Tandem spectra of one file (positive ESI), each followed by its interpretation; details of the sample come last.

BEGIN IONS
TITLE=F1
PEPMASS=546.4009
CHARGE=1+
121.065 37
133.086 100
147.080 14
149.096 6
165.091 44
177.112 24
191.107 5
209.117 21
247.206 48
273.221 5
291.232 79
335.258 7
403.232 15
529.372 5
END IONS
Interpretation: Tentatively CCCCCCCCCc1ccc(OCCOCCOCCOCCOCCOCCOCCO)cc1 or a related isomer (C29H52O8, [M+NH4]+). Confidence 0.51. Elutes at 15.3 min.
Structure candidates for C29H52O8 [M+NH4]+, most likely first: CCCCCCCCCc1ccc(OCCOCCOCCOCCOCCOCCOCCO)cc1, p=18%; CCCCCCC(C)(C)c1ccc(OCCOCCOCCOCCOCCOCCOCCO)cc1, p=17%; none of these, p=65%

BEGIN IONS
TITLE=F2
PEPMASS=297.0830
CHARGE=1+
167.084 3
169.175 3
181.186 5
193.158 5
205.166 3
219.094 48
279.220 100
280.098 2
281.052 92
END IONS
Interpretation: Best ion formula, uncertain: C12H13F3N2NaO2+. Confidence 0.35. Elutes at 14.9 min.

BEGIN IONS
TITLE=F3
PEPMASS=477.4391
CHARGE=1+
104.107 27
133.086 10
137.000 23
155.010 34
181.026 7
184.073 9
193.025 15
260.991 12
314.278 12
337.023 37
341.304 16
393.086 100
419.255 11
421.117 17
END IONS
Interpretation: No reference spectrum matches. No formula scored well. Small ions: 133.086 C6H13O3+, 104.107 C5H14NO+. Commonly read as 104.107 (choline), though other structures fit. Elutes at 17.0 min.

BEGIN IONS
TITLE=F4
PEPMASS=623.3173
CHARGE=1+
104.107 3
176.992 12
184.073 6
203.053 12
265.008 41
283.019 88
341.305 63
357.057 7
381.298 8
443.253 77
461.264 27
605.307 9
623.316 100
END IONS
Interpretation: A weak lead: LPI 18:0, C27H53O12P, [M+Na]+. Confidence 0.53. Elutes at 17.7 min.

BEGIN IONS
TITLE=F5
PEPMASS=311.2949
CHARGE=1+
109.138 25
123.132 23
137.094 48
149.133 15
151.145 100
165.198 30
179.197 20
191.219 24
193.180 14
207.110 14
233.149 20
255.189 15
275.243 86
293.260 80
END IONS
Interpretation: Best ion formula, uncertain: C20H39O2+. Much of the strong signal is not assigned to this ion. Elutes at 17.4 min.

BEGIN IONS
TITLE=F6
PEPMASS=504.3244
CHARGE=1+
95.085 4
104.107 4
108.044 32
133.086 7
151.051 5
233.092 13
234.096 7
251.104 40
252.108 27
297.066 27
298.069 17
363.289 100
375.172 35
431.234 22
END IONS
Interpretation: Best ion formula, uncertain: C29H47NO4P+. A better scan would help confirm this. Elutes at 16.1 min.

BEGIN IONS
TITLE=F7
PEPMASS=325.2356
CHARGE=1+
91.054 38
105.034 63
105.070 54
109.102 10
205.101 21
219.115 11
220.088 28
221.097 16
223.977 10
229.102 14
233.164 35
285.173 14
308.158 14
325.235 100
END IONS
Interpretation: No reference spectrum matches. No formula scored well. Small ions: 109.102 C8H13+, 105.070 C8H9+, 91.054 C7H7+. Commonly read as 91.054 (benzyl or tropylium), though other structures fit. Elutes at 18.4 min.

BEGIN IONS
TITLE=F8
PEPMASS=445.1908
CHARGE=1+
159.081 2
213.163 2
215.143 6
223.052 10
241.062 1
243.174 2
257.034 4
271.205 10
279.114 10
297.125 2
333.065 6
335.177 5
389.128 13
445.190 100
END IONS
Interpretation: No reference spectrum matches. Ranked ion formulas (unconfirmed): C21H35O6P2+ (score 0.24, explains 100%). Precursor loses C4H8 to 389.128. Elutes at 16.5 min.

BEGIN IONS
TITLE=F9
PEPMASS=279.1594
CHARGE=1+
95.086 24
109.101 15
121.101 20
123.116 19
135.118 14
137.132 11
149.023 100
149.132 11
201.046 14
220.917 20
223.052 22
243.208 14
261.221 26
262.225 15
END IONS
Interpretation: Ion C16H23O4+, likely [M+H]+ of C16H22O4; structure open. Likely class: Benzene and substituted derivatives. Confidence 0.82. Elutes at 16.8 min.

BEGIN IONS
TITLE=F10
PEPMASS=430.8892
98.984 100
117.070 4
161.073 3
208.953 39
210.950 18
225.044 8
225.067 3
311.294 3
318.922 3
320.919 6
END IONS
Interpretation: Likely inorganic or metal-containing ion. A better scan would help confirm this. Confidence 0.76. Elutes at 16.3 min.

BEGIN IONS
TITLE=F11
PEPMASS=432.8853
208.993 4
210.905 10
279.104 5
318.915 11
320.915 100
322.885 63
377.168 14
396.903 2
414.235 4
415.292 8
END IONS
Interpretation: Likely inorganic or metal-containing ion. A better scan would help confirm this. Confidence 0.78. Elutes at 17.0 min.

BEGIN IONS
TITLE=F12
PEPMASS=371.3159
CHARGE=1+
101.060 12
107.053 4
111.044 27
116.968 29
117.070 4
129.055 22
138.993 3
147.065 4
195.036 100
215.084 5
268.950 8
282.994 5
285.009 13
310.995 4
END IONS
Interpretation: The ion is C22H43O4+. Much of the strong signal is not assigned to this ion. Elutes at 15.8 min.

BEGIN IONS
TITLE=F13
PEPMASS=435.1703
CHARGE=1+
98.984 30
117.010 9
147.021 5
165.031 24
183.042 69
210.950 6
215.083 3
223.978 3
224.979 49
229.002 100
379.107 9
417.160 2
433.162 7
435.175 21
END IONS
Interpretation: Ion C19H33O7P2+, likely [M+H]+ of C19H32O7P2; structure open. Confidence 0.79. Elutes at 18.2 min.
Structure candidates for C19H32O7P2 [M+H]+, most likely first: CC(C)(C)c1ccc(OP2OCC(CO)(COP(O)O)CO2)c(C(C)(C)C)c1 (in silico), p=18%; none of these, p=82%

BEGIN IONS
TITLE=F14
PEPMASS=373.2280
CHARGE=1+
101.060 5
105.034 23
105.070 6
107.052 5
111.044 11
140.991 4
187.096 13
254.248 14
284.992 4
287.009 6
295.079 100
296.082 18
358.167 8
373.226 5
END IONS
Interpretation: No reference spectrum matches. No formula scored well. Small ions: 111.044 C6H7O2+, 105.070 C8H9+. Elutes at 15.9 min.

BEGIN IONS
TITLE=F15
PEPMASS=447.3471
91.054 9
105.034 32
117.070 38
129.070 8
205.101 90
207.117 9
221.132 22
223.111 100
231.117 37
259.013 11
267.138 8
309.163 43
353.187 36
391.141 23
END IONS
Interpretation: Ion C28H47O4+, likely [M+H]+ of C28H46O4; structure open. Confidence 0.87. Elutes at 16.4 min.

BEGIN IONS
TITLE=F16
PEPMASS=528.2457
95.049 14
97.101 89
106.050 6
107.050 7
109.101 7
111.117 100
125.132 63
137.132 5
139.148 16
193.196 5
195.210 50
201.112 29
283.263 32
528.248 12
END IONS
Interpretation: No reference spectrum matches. Ranked ion formulas (unconfirmed): C25H38NO11+ (score 0.90, explains 93%). Small ions: 139.148 C10H19+, 125.132 C9H17+, 111.117 C8H15+, 97.101 C7H13+, 95.049 C6H7O+. Elutes at 18.5 min.

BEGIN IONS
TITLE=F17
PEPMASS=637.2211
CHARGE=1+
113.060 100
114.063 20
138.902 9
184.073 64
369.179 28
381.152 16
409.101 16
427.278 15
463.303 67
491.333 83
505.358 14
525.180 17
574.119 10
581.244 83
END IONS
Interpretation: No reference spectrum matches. No formula scored well. Small ions: 113.060 C6H9O2+. Elutes at 18.4 min.

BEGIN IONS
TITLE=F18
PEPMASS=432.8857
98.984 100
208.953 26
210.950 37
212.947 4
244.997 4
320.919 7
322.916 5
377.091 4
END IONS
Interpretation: Likely inorganic or metal-containing ion. Confidence 0.80. Elutes at 15.8 min.

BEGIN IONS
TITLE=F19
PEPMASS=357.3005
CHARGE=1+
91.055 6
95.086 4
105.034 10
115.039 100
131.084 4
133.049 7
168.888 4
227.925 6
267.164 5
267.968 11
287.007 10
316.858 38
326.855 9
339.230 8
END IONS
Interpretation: Best ion formula, uncertain: C21H41O4+. Confidence 0.62. Elutes at 16.7 min.

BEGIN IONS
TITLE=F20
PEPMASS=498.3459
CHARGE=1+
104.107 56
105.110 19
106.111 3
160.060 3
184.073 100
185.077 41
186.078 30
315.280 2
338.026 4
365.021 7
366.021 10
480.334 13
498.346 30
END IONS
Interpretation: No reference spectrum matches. No formula scored well. Precursor loses H2O to 480.334. Small ions: 104.107 C5H14NO+. Commonly read as 104.107 (choline), though other structures fit. Elutes at 17.5 min.

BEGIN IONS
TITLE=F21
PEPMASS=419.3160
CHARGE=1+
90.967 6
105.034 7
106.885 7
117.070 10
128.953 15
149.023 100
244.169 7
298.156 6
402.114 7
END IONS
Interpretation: Ion C26H43O4+, likely [M+H]+ of C26H42O4; structure open. Likely class: Benzene and substituted derivatives. Confidence 0.70. Elutes at 15.5 min.
Structure candidates for C26H42O4 [M+H]+, most likely first: Diisononyl phthalate, CC(C)CCCCCCOC(=O)c1ccccc1C(=O)OCCCCCCC(C)C, p=18%; Octyl decyl phthalate, CCCCCCCCCCOC(=O)c1ccccc1C(=O)OCCCCCCCC, p=6%; Di(2-nonyl) phthalate, CCCCCCCC(C)OC(=O)c1ccccc1C(=O)OC(C)CCCCCCC, p=4%; Dinonyl phthalate, CCCCCCCCCOC(=O)c1ccccc1C(=O)OCCCCCCCCC, p=3%; none of these, p=69%

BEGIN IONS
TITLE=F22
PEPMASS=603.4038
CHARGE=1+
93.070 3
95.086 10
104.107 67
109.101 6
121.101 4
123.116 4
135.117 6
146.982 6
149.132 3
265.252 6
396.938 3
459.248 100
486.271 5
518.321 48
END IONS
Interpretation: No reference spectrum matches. No formula scored well. Small ions: 135.117 C10H15+, 109.101 C8H13+, 104.107 C5H14NO+, 95.086 C7H11+. Commonly read as 104.107 (choline), though other structures fit. Elutes at 17.5 min.

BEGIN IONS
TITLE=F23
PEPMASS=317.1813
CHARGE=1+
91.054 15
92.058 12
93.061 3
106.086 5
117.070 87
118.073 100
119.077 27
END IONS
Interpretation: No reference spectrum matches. No formula scored well. Small ions: 117.070 C9H9+, 91.054 C7H7+. Elutes at 15.5 min.

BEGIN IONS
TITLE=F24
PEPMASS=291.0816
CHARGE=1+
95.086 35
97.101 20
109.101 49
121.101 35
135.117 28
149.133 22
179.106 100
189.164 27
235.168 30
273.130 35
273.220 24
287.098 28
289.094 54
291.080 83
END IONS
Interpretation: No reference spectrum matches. No formula scored well. Small ions: 121.101 C9H13+, 109.101 C8H13+, 95.086 C7H11+. Elutes at 18.0 min.

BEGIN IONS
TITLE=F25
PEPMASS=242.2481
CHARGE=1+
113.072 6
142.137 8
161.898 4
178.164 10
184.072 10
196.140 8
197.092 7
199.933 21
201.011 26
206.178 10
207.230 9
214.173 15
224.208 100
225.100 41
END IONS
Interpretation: Best ion formula, uncertain: C15H32NO+. A better scan would help confirm this. Much of the strong signal is not assigned to this ion. Elutes at 18.1 min.

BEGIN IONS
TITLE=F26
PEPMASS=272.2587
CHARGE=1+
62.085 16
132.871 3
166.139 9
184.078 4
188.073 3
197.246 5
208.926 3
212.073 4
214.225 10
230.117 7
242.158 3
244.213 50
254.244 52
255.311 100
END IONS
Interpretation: Best ion formula, uncertain: C16H34NO2+. Much of the strong signal is not assigned to this ion. Elutes at 16.0 min.

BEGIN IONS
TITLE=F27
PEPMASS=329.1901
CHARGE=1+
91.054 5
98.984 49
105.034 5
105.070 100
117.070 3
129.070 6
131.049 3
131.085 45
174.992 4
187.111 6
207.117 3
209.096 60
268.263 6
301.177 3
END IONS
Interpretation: Ion C24H25O+, likely [M+H]+ of C24H24O; structure open. Confidence 0.70. Elutes at 17.0 min.
Structure candidates for C24H24O [M+H]+, most likely first: CC(CC(CC(=O)c1ccccc1)c1ccccc1)c1ccccc1 (in silico), p=15%; none of these, p=85%

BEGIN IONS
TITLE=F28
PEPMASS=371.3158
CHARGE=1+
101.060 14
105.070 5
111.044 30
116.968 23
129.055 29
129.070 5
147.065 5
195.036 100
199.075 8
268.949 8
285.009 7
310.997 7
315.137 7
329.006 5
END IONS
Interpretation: The ion is C22H43O4+. Much of the strong signal is not assigned to this ion. Elutes at 16.8 min.

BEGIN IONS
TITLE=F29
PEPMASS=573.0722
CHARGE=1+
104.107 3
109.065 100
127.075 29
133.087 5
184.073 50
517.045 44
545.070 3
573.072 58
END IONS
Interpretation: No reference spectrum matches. No formula scored well. Small ions: 133.087 C6H13O3+, 109.065 C7H9O+. Elutes at 17.3 min.

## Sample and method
Organism or sample type: Homo sapiens
Instrument: LTQ Orbitrap Velos
Preparation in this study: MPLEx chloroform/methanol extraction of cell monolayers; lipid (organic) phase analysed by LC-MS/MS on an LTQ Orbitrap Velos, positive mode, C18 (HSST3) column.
Run details: strain: Calu-3; extract: MPLEx chloroform/methanol, organic phase (lipids); time: 12 h; treatment: pandemic H1N1 influenza virus (Cal04); method: lipidomics LC-MS/MS, positive mode, C18 column, LTQ Orbitrap Velos; material: cultured lung cells, lipid extract
Data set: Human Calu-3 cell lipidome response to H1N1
